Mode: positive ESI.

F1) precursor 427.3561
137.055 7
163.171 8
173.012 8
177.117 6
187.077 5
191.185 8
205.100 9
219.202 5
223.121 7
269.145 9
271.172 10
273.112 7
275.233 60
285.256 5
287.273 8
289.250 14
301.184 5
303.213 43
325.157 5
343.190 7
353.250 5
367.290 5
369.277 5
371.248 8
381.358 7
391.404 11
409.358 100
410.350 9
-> Tentative composition C29H47O2+. Some main peaks are unassigned, so the spectrum may be mixed. Eluted at 14.6 min.

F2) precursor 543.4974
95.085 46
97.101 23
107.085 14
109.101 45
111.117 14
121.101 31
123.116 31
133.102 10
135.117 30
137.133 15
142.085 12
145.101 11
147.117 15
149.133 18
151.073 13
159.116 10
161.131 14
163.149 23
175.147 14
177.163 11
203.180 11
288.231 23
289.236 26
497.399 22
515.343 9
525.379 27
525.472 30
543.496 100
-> Fragments with one fitting formula: 121.101 C9H13+, 109.101 C8H13+, 95.085 C7H11+. Eluted at 14.7 min.

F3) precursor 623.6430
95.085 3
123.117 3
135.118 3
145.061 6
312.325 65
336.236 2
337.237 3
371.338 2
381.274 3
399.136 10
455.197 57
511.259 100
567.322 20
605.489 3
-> Tentative composition C40H83N2O2+. A better scan would help confirm this. Some main peaks are unassigned, so the spectrum may be mixed. Eluted at 14.7 min.

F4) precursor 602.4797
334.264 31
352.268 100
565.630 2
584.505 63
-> Tentative composition C34H68NO5S+. A better scan would help confirm this. Some main peaks are unassigned, so the spectrum may be mixed. Eluted at 14.7 min.

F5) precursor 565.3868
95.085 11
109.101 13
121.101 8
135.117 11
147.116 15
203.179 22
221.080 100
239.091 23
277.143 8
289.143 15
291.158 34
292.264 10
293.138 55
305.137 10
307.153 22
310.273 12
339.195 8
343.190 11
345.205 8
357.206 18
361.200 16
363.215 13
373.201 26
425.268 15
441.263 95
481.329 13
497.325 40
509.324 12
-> Precursor loses C4H8 to 509.324, C5H8 to 497.325. Likely formula C36H52O5 ([M+H]+, ion C36H53O5+). (p = 0.80). Eluted at 14.7 min.
Ranked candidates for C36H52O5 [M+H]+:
  CCC(C)C(=O)C12C(=O)C3=C(OC(C)(C)C4OC34)C(CC=C(C)C)(CC(CC=C(C)C)C1(C)CCC=C(C)C)C2=O (in silico): 0.14
  not listed: 0.86

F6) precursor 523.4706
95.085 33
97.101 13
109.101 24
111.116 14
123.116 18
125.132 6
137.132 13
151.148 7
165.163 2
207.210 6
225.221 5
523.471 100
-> Tentative composition C33H63O4+. Eluted at 14.8 min.

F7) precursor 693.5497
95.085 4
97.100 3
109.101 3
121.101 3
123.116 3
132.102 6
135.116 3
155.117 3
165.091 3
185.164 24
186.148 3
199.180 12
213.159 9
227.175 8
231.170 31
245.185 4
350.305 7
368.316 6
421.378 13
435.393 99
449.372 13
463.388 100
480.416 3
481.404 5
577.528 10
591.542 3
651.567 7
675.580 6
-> Fragments with one fitting formula: 132.102 C6H14NO2+. Ranked ion formulas (unconfirmed): C39H73N4O6+, score 0.09. Eluted at 14.8 min.

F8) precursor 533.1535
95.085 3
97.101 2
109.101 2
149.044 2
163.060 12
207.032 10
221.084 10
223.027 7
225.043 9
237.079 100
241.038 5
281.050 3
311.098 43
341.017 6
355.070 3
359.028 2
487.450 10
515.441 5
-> Ranked ion formulas (unconfirmed): C20H29N4O11S+, score 0.12. Eluted at 14.8 min.

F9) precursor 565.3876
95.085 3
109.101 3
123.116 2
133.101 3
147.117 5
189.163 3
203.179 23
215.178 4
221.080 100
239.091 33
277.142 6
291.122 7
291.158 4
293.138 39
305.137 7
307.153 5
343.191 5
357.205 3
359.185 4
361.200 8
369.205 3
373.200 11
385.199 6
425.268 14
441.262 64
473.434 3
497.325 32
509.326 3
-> Precursor loses C5H8 to 497.325. Likely formula C36H52O5 ([M+H]+, ion C36H53O5+). (p = 0.81). Eluted at 14.9 min.
Ranked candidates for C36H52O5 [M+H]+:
  CCC(C)C(=O)C12C(=O)C3=C(OC(C)(C)C4OC34)C(CC=C(C)C)(CC(CC=C(C)C)C1(C)CCC=C(C)C)C2=O (in silico): 0.14
  not listed: 0.86

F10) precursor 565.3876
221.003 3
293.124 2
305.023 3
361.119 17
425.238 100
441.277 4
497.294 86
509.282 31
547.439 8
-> Tentative composition C36H53O5+. A better scan would help confirm this. Some main peaks are unassigned, so the spectrum may be mixed. Eluted at 14.9 min.

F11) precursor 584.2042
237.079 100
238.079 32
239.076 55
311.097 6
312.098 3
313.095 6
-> Ranked ion formulas (unconfirmed): C29H34N3O8S+, score 0.08. Eluted at 14.9 min.

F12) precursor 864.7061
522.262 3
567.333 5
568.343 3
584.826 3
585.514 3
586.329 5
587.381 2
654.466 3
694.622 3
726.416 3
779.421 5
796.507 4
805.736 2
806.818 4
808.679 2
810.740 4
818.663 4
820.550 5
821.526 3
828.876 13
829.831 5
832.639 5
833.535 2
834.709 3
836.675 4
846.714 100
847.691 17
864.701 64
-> Tentative composition C55H94NO6+. Some main peaks are unassigned, so the spectrum may be mixed. Eluted at 14.9 min.

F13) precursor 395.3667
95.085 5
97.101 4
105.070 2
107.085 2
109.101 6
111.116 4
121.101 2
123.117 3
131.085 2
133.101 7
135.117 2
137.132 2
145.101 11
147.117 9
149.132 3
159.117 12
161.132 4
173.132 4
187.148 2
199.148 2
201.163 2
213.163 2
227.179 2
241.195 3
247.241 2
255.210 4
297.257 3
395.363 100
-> Fragments with one fitting formula: 159.117 C12H15+, 147.117 C11H15+, 145.101 C11H13+. Ranked ion formulas (unconfirmed): C29H47+, score 0.85. Eluted at 15.0 min.

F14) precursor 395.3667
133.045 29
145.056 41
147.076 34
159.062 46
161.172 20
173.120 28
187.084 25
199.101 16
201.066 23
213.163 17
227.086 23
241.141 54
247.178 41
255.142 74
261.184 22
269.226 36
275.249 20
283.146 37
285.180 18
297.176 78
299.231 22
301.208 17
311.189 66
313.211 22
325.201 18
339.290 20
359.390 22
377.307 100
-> Tentative composition C29H47+. A better scan would help confirm this. Some main peaks are unassigned, so the spectrum may be mixed. Eluted at 15.0 min.

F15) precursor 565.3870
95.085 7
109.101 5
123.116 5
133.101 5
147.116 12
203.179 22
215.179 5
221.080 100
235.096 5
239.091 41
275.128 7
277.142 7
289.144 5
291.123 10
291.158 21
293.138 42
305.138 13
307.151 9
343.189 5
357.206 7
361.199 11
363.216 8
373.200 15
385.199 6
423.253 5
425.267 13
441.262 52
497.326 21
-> Precursor loses C5H8 to 497.326. Likely formula C36H52O5 ([M+H]+, ion C36H53O5+). (p = 0.81). Eluted at 15.1 min.
Ranked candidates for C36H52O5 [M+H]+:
  CCC(C)C(=O)C12C(=O)C3=C(OC(C)(C)C4OC34)C(CC=C(C)C)(CC(CC=C(C)C)C1(C)CCC=C(C)C)C2=O (in silico): 0.14
  not listed: 0.86

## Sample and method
Source given for the study: soil microbial community
Mass spectrometer: LTQ Orbitrap Velos Pro
Preparation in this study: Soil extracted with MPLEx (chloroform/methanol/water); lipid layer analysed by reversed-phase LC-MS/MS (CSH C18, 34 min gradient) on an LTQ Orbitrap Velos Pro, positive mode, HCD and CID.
Material: arid grassland soil
Method: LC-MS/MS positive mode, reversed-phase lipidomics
Time: 180 min after wet-up
Treatment: rewetting with water to 19% gravimetric water
Title: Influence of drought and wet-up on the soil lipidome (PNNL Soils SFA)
